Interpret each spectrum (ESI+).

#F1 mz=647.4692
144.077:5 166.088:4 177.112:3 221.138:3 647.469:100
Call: C33H68NaO10+; most likely C33H68O10 as [M+Na]+. No structure assigned. Another ion of the same compound would help confirm this. Confidence 0.86. Eluted at 583 s.
Peaks: 647.469 = precursor | 221.138 = C10H21O5+

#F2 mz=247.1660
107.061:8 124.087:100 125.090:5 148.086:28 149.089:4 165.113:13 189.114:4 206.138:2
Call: Tentative composition C12H19N6+. Confidence 0.74. Eluted at 856 s.
Peaks: 165.113 = C8H13N4+ loss of C4H6N2 | 148.086 = C8H10N3+ loss of C4H9N3 | 124.087 = C6H10N3+ loss of C6H9N3 | 107.061 = C6H7N2+ loss of C6H12N4

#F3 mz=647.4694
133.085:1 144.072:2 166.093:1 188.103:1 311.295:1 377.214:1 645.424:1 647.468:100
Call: C33H68NaO10+; most likely C33H68O10 as [M+Na]+. No structure assigned. Class: Organooxygen compounds. Another ion of the same compound would help confirm this. Confidence 0.86. Eluted at 586 s.
Peaks: 647.468 = precursor | 377.214 = C16H34NaO8+ | 311.295 = C20H39O2+ | 133.085 = C6H13O3+

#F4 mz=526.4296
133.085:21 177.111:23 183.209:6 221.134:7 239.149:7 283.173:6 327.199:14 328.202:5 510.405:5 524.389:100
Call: C27H60NO8+; most likely C27H56O8 as [M+NH4]+. No structure assigned. Eluted at 533 s.

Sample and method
Study organism: Homo sapiens
Instrument: maXis
Sample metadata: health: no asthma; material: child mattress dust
Dataset: Mattress Dust
